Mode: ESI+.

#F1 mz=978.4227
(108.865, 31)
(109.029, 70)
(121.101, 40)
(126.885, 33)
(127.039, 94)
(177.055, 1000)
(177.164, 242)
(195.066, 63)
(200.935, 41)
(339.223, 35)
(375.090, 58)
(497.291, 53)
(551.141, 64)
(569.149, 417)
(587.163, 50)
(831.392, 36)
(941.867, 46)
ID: Fragments with one fitting formula: 127.039 C6H7O3+, 109.029 C6H5O2+. tR 325 s.

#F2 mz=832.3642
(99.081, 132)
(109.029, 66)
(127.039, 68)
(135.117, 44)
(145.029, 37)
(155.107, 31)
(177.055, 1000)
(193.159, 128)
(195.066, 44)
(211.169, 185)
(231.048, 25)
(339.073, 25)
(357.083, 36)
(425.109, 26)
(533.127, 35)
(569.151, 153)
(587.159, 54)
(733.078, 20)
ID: Fragments with one fitting formula: 127.039 C6H7O3+, 109.029 C6H5O2+, 99.081 C6H11O+. tR 334 s.

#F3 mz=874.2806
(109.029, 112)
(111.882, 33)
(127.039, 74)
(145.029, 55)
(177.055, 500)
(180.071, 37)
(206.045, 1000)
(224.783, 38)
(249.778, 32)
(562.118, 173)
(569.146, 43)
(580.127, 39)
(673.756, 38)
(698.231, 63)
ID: Fragments with one fitting formula: 127.039 C6H7O3+, 109.029 C6H5O2+. tR 348 s.

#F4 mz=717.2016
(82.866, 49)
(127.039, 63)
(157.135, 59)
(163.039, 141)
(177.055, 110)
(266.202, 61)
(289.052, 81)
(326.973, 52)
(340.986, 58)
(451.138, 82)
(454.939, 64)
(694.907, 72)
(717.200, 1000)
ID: [M+Na]+ of C32H38O17; a weak lead is Securoside A, COc1cc(C=CC(=O)OCC2OC(OC3(CO)OC(CO)C(O)C3OC(=O)C=Cc3ccc(O)c(OC)c3)C(O)C(O)C2O)ccc1O or something close to it. This ion alone may not settle the call. tR 316 s.
Peak formulas, by exact mass: 127.039 = C6H7O3+ | 163.039 = C9H7O3+ | 177.055 = C10H9O3+ | 266.202 = C20H26+• | 289.052 = C9H14NaO9+ | 340.986 = C5H9O17+ | 717.200 = C32H38NaO17+ precursor

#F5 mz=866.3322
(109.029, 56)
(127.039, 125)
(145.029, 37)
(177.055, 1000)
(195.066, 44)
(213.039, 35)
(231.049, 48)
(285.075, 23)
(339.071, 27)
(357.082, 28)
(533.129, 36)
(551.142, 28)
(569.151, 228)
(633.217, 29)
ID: Fragments with one fitting formula: 127.039 C6H7O3+, 109.029 C6H5O2+. tR 321 s.

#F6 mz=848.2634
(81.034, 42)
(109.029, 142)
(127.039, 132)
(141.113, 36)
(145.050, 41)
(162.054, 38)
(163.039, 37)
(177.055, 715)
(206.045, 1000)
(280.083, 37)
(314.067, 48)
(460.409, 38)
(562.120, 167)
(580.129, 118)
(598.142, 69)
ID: Fragments with one fitting formula: 127.039 C6H7O3+, 109.029 C6H5O2+. tR 312 s.

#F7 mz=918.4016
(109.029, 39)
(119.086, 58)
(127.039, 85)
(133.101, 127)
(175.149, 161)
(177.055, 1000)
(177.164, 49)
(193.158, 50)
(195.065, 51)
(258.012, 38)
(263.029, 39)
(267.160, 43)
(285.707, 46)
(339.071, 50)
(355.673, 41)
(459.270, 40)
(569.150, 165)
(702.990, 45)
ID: Fragments with one fitting formula: 133.101 C10H13+, 127.039 C6H7O3+, 119.086 C9H11+. tR 333 s.

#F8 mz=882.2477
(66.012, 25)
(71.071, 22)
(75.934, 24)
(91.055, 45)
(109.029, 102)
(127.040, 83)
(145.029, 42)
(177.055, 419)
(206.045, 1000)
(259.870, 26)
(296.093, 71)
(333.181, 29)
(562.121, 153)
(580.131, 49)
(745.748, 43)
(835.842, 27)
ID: Fragments with one fitting formula: 127.040 C6H7O3+, 109.029 C6H5O2+. tR 329 s.

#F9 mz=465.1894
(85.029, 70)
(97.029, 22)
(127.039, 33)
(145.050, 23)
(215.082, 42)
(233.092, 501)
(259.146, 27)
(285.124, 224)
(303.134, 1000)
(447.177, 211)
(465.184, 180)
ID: C22H29N2O9+; most likely C22H28N2O9 as [M+H]+. No structure assigned. tR 317 s.
Peak formulas, by exact mass: 85.029 = C4H5O2+ | 215.082 = C12H11N2O2+ | 233.092 = C12H13N2O3+ | 285.124 = C16H17N2O3+ loss of C6H12O6 | 303.134 = C16H19N2O4+ loss of C6H10O5 | 447.177 = C22H27N2O8+ loss of H2O | 465.184 = C22H29N2O9+ precursor

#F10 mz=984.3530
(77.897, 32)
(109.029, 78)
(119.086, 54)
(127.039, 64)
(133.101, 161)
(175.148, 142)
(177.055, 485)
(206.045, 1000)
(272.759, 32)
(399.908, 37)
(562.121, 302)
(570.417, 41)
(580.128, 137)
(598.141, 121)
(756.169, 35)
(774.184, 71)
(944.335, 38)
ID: Fragments with one fitting formula: 133.101 C10H13+, 127.039 C6H7O3+, 119.086 C9H11+, 109.029 C6H5O2+. tR 356 s.

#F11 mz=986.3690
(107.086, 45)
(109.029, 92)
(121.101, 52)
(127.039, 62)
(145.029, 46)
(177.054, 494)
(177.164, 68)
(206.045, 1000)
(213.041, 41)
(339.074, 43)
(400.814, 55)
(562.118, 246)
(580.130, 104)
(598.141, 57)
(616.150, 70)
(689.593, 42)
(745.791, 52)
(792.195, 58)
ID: Fragments with one fitting formula: 121.101 C9H13+, 109.029 C6H5O2+. tR 344 s.

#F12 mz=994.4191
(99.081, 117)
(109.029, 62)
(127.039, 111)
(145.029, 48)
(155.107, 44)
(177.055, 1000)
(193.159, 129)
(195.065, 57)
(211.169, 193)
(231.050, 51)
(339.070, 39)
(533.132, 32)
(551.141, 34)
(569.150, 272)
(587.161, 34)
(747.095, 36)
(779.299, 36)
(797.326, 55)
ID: Fragments with one fitting formula: 127.039 C6H7O3+, 109.029 C6H5O2+, 99.081 C6H11O+. tR 321 s.

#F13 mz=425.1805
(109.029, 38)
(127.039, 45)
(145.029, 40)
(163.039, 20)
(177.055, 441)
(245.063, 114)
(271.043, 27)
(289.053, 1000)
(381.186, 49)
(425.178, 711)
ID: C19H30NaO9+; most likely C19H30O9 as [M+Na]+. No structure assigned. This ion alone may not settle the call. tR 351 s.
Peak formulas, by exact mass: 127.039 = C6H7O3+ | 177.055 = C10H9O3+ | 245.063 = C8H14NaO7+ loss of C11H16O2 | 289.053 = C9H14NaO9+ loss of C10H16 | 425.178 = C19H30NaO9+ precursor

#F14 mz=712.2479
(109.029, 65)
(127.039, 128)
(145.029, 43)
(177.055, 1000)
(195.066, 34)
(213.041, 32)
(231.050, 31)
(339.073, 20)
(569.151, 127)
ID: [M+NH4]+ of C32H38O17; a weak lead is Securoside A, COc1cc(C=CC(=O)OCC2OC(OC3(CO)OC(CO)C(O)C3OC(=O)C=Cc3ccc(O)c(OC)c3)C(O)C(O)C2O)ccc1O or something close to it. Class: Cinnamic acids and derivatives. tR 319 s.
Peak formulas, by exact mass: 109.029 = C6H5O2+ | 127.039 = C6H7O3+ | 145.029 = C9H5O2+ | 177.055 = C10H9O3+ | 569.151 = C25H29O15+ loss of C7H13NO2

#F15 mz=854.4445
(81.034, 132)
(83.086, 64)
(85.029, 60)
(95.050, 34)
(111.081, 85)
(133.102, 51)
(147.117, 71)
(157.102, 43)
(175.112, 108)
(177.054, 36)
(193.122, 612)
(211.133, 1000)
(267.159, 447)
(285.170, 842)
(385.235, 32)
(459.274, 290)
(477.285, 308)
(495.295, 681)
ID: Fragments with one fitting formula: 147.117 C11H15+, 133.102 C10H13+, 111.081 C7H11O+, 85.029 C4H5O2+, 83.086 C6H11+, 81.034 C5H5O+. tR 330 s.

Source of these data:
Organism or sample type: Elettaria cardamomum
MS platform: Orbitrap Fusion
Study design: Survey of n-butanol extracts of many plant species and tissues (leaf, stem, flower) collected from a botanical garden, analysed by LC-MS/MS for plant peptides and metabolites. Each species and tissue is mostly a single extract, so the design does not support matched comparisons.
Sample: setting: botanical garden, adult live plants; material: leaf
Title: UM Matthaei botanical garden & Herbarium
